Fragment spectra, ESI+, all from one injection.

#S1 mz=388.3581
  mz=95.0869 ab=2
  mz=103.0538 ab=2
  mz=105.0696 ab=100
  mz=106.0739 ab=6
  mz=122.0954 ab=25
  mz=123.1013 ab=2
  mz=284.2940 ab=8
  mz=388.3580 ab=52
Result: Tentatively N-(2-phenylethyl)octadecanamide, CCCCCCCCCCCCCCCCCC(=O)NCCc1ccccc1 or a related isomer (C26H45NO, [M+H]+). This structure is predicted, not taken from a compound database. Estimated probability 0.68. It comes off at 9.8 min.
Peak assignments: 105.0696 C8H9+; 122.0954 C8H12N+; 284.2940 C18H38NO+ (loss of C8H8); 388.3580 precursor
Ranked candidates for C26H45NO [M+H]+: N-(2-phenylethyl)octadecanamide, CCCCCCCCCCCCCCCCCC(=O)NCCc1ccccc1 (in silico) (0.68); other (0.32)

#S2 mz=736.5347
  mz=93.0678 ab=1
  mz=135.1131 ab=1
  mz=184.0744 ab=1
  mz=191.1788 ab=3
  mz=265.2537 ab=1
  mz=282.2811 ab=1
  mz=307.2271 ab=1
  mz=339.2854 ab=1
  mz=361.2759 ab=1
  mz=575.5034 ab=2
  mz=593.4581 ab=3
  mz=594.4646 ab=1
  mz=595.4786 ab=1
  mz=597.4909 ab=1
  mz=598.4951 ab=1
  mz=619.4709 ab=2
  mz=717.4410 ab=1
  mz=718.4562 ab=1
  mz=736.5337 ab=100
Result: Best ion formula, uncertain: C40H75NNaO9+. A better scan would help confirm this. Estimated probability 0.81. It comes off at 9.9 min.
Peak assignments: 184.0744 C12H10NO+; 191.1788 C14H23+; 307.2271 C19H31O3+; 339.2854 C19H40NaO3+; 361.2759 C26H35N+•; 575.5034 C37H67O4+ (loss of C3H8NNaO5); 594.4646 C39H62O4+•; 595.4786 C32H67O9+ (loss of C8H8NNa); 598.4951 C39H66O4+•; 736.5337 precursor

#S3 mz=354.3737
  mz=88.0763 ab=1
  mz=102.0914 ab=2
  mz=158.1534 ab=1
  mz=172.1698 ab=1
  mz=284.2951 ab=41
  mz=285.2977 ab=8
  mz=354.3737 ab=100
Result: Ion C23H48NO+, likely [M+H]+ of C23H47NO; structure open. Estimated probability 1.00. It comes off at 10.0 min.
Peak assignments: 284.2951 C18H38NO+ (loss of C5H10); 354.3737 precursor
Ranked candidates for C23H47NO [M+H]+: amylamine-C18:0, CCCCCCCCCCCCCCCCCC(=O)NCCCCC (0.30); N-(3-methylbutyl)octadecanamide, CCCCCCCCCCCCCCCCCC(=O)NCCC(C)C (0.14); CCCCCNC(=O)CCCCCCCCCCCCCCC(C)C (in silico) (0.05); CCCCCCCCCCCCCCCCCC(=O)NCC(C)CC (in silico) (0.04); other (0.47)

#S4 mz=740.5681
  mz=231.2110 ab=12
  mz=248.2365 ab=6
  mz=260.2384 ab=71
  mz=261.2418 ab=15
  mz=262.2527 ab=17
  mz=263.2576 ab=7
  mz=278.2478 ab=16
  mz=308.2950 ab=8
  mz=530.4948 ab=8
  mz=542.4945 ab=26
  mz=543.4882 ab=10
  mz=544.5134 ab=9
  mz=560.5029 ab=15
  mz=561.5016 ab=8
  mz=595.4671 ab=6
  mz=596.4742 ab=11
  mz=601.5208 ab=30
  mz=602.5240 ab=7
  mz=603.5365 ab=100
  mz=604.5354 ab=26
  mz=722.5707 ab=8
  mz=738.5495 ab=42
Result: A weak lead: HexCer 36:3;O3, C42H77NO9, [M+H]+. A better scan would help confirm this. Estimated probability 0.76. It comes off at 10.0 min.
Peak assignments: 231.2110 C17H27+; 248.2365 C17H30N+; 262.2527 C18H32N+; 278.2478 C18H32NO+; 308.2950 C20H38NO+; 530.4948 C35H64NO2+; 542.4945 C36H64NO2+ (loss of C6H14O7); 560.5029 C36H66NO3+ (loss of C6H12O6); 561.5016 C40H65O+ (loss of C2H13NO8); 596.4742 C31H66NO9+ (loss of C11H12); 601.5208 C39H69O4+ (loss of C3H9NO5); 603.5365 C39H71O4+ (loss of C3H7NO5)

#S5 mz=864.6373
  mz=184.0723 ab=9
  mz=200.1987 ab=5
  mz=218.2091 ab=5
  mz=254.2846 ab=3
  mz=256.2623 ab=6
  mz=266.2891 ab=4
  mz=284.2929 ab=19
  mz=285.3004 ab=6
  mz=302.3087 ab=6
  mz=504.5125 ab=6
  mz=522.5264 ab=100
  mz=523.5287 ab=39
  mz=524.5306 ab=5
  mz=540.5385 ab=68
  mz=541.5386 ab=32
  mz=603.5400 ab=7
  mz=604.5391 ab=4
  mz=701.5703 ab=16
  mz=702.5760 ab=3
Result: Ion formula C46H90NO13+; adduct and structure open. It comes off at 10.2 min.

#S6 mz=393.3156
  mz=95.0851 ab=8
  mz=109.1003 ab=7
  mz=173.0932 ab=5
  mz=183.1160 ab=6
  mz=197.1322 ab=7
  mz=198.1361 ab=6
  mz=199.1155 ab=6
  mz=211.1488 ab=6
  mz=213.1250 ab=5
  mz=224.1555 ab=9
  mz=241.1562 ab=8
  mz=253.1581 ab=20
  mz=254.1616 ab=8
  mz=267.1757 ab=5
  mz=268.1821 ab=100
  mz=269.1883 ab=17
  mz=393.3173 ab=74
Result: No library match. Tentative formulas, best first: C28H41O+, score 0.85. Under C28H41O+: fragment formulas: 253.1581 C18H21O+, 211.1488 C16H19+, 197.1322 C15H17+, 183.1160 C14H15+, 109.1003 C8H13+, 95.0851 C7H11+. It comes off at 10.3 min.

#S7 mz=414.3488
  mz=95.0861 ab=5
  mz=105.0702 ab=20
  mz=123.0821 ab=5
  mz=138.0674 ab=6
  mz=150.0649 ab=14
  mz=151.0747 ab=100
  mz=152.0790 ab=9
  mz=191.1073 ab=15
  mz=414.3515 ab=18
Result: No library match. No confident formula. Small ions: 105.0702 C8H9+, 95.0861 C7H11+. It comes off at 10.4 min.

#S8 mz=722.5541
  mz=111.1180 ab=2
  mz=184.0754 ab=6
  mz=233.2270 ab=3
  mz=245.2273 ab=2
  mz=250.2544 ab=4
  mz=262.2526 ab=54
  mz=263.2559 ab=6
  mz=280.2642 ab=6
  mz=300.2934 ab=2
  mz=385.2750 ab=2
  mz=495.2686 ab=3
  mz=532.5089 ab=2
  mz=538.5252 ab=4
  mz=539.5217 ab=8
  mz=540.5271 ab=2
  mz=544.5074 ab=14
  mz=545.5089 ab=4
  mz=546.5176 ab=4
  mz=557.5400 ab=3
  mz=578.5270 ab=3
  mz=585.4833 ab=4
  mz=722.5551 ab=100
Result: Probably HexCer 34:1;O2, C40H77NO8, as [M+Na]+. This ion alone may not settle the call. Estimated probability 0.76. It comes off at 10.4 min.
Peak assignments: 184.0754 C12H10NO+; 233.2270 C17H29+; 262.2526 C18H32N+; 280.2642 C18H34NO+; 532.5089 C35H66NO2+ (loss of C5H11NaO6); 722.5551 precursor

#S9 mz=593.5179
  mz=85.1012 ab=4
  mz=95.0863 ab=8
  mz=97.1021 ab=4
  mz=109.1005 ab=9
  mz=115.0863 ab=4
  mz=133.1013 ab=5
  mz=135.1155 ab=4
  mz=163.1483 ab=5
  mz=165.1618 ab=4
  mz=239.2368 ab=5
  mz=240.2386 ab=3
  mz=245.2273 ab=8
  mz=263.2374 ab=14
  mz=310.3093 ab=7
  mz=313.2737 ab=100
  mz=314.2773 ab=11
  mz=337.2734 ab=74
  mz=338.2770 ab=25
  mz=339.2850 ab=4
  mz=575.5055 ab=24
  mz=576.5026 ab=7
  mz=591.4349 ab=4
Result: Ion C37H69O5+, likely [M+H]+ of C37H68O5; structure open. A better scan would help confirm this. Estimated probability 0.76. It comes off at 10.5 min.
Peak assignments: 109.1005 C8H13+; 133.1013 C10H13+; 163.1483 C12H19+; 239.2368 C16H31O+; 263.2374 C18H31O+; 313.2737 C19H37O3+; 337.2734 C21H37O3+

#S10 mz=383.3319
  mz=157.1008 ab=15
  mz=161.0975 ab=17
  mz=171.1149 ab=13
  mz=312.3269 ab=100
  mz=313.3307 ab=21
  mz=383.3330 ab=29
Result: Best ion formula, uncertain: C27H43O+. A better scan would help confirm this. It comes off at 10.5 min.

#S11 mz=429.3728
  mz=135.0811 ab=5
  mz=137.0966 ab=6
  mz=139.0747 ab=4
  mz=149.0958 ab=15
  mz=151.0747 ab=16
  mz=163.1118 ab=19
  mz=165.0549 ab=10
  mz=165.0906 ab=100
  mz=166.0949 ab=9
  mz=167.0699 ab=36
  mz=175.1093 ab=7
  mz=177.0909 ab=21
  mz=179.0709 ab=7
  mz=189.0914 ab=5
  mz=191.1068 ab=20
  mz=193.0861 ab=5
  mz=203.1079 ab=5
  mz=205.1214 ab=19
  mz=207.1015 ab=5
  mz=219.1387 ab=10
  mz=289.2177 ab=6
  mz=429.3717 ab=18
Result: Best ion formula, uncertain: C29H49O2+. Estimated probability 0.58. It comes off at 10.6 min.
Peak assignments: 135.0811 C9H11O+; 137.0966 C9H13O+; 139.0747 C8H11O2+; 149.0958 C10H13O+; 151.0747 C9H11O2+; 163.1118 C11H15O+; 165.0906 C10H13O2+; 177.0909 C11H13O2+; 189.0914 C12H13O2+; 191.1068 C12H15O2+; 205.1214 C13H17O2+; 429.3717 precursor
Ranked candidates: Cc1c(C)c2c(c(C)c1O)C=CC(C)(CCCC(C)CCCC(C)CCCC(C)C)O2 as [M+H]+ (0.30); Tocopherylquinone, CC1=C(C)C(=O)C(CCC(C)(O)CCCC(C)CCCC(C)CCCC(C)C)=C(C)C1=O as [M+H-H2O]+ (0.07); other (0.63)

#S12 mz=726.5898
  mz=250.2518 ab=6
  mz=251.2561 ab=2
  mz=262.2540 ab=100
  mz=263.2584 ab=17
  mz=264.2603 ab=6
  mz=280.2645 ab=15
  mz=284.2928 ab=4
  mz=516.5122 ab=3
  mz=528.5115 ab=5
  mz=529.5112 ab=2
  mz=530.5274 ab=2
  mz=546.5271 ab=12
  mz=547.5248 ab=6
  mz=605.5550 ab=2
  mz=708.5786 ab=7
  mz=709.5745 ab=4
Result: Ion formula C42H80NO8+; adduct and structure open. A better scan would help confirm this. It comes off at 10.6 min.

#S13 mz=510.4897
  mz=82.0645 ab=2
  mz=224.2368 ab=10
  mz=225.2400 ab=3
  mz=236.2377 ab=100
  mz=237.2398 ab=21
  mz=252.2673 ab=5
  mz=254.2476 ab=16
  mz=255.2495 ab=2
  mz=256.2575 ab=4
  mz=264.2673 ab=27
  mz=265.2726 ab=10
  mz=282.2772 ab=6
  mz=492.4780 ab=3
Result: A weak lead: Cer 32:1;O2, C32H63NO3, [M+H]+. Estimated probability 0.61. It comes off at 10.7 min.
Peak assignments: 224.2368 C15H30N+; 236.2377 C16H30N+; 252.2673 C17H34N+; 254.2476 C16H32NO+; 264.2673 C18H34N+; 282.2772 C18H36NO+

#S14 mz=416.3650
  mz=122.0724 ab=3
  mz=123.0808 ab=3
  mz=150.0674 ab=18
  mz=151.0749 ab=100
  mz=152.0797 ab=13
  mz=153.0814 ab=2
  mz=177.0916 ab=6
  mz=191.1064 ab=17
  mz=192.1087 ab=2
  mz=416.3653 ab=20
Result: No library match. Tentative formulas, best first: C24H51NO2P+, score 0.10. It comes off at 10.7 min.

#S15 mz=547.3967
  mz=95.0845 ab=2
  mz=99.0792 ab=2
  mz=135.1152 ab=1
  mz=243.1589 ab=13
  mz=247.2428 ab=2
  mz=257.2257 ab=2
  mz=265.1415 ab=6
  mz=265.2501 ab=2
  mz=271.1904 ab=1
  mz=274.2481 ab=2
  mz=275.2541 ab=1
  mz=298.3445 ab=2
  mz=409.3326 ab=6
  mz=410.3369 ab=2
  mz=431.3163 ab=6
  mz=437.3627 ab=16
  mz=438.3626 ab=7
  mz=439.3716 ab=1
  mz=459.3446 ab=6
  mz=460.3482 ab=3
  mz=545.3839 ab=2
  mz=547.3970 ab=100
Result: Best ion formula, uncertain: C31H56NaO6+. It comes off at 10.8 min.
Peak assignments: 95.0845 C7H11+; 243.1589 C13H23O4+; 247.2428 C18H31+; 257.2257 C19H29+; 265.2501 C16H34NaO+; 271.1904 C15H27O4+; 437.3627 C27H49O4+ (loss of C4H7NaO2); 547.3970 precursor

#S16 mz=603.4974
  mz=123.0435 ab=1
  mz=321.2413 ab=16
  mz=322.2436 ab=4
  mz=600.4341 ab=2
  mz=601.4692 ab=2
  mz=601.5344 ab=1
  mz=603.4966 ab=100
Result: Best ion formula, uncertain: C36H68NaO5+. Estimated probability 0.58. It comes off at 10.9 min.
Peak assignments: 123.0435 C7H7O2+; 321.2413 C20H33O3+; 603.4966 precursor
Ranked candidates for C36H68O5 [M+Na]+: [(Z,12R)-12-hydroxyoctadec-9-enoyl] 12-hydroxyoctadecanoate, CCCCCCC(O)CC=CCCCCCCCC(=O)OC(=O)CCCCCCCCCCC(O)CCCCCC (0.13); 12-[(Z,12R)-12-hydroxyoctadec-9-enoyl]oxyoctadecanoic acid, CCCCCCC(O)CC=CCCCCCCCC(=O)OC(CCCCCC)CCCCCCCCCCC(=O)O (0.06); other (0.81)

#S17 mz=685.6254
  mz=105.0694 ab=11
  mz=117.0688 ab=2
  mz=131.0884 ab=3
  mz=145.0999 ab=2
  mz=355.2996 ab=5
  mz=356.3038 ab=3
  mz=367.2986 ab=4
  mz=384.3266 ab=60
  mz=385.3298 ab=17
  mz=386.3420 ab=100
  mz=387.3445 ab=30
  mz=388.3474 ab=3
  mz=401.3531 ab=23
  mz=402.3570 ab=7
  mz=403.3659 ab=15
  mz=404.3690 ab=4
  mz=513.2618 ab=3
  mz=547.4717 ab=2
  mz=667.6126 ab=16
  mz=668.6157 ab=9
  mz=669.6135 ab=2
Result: Best ion formula, uncertain: C44H81N2O3+. Estimated probability 0.59. It comes off at 11.0 min.
Peak assignments: 105.0694 C8H9+; 355.2996 C25H39O+; 384.3266 C26H42NO+; 386.3420 C26H44NO+; 401.3531 C26H45N2O+; 403.3659 C26H47N2O+; 667.6126 C44H79N2O2+ (loss of H2O)
Ranked candidates for C44H80N2O3 [M+H]+: CCCCCCCCCCCCCCCCCC(=O)NCc1cccc(CNC(=O)CCCCCCCCCCC(O)CCCCCC)c1 (0.26); other (0.74)

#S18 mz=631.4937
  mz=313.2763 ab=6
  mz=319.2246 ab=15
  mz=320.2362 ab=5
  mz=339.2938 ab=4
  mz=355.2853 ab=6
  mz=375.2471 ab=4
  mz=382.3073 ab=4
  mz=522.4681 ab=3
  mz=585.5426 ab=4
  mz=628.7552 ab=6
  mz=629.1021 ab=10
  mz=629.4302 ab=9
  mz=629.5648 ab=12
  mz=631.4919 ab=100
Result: Ion formula C37H68NaO6+; adduct and structure open. A better scan would help confirm this. It comes off at 11.1 min.

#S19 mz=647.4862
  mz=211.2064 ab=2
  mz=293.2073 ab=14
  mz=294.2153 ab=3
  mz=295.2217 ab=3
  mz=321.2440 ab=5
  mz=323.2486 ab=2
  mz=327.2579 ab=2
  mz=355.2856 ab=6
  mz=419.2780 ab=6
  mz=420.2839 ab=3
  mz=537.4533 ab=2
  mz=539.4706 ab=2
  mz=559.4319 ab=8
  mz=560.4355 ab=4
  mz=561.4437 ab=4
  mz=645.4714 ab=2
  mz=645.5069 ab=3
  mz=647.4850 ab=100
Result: Best ion formula, uncertain: C37H68NaO7+. A better scan would help confirm this. It comes off at 11.1 min.

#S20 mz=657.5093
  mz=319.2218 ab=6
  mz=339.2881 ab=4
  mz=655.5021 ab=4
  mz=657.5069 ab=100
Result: Ion formula C39H70NaO6+; adduct and structure open. A better scan would help confirm this. It comes off at 11.1 min.

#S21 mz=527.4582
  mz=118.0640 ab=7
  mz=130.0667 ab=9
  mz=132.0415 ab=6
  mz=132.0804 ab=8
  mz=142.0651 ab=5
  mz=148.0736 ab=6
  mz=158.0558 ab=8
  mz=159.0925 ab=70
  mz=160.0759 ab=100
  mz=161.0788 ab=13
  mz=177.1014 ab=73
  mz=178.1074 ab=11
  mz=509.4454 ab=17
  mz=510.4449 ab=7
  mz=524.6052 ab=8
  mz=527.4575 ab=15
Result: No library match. No confident formula. Mass differences fit H2O to 509.4454. Small ions: 142.0651 C10H8N+, 132.0804 C9H10N+. It comes off at 11.1 min.

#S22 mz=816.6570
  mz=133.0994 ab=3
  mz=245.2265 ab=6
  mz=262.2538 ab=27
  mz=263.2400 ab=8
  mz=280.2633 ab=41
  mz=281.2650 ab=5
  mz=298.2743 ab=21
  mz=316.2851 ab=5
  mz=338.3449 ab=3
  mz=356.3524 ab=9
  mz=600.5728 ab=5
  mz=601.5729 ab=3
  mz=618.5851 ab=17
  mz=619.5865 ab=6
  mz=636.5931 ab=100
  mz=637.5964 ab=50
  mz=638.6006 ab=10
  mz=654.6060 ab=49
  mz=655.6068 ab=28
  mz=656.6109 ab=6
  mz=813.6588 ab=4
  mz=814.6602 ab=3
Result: A weak lead: HexCer 40:1;O4, C46H89NO10, [M+H]+. Estimated probability 0.67. It comes off at 11.3 min.
Peak assignments: 245.2265 C18H29+; 262.2538 C18H32N+; 280.2633 C18H34NO+; 298.2743 C18H36NO2+; 316.2851 C18H38NO3+; 356.3524 C22H46NO2+; 636.5931 C40H78NO4+ (loss of C6H12O6)

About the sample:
Source given for the study: food metagenome
Mass spectrometer: maXis
Study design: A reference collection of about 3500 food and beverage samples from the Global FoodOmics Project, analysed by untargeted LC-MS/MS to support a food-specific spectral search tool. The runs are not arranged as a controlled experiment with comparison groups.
Material: food and beverage
Extract: ethanol
Method: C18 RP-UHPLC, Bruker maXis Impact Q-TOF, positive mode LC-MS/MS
Study: Global Foodomics dataset 3500
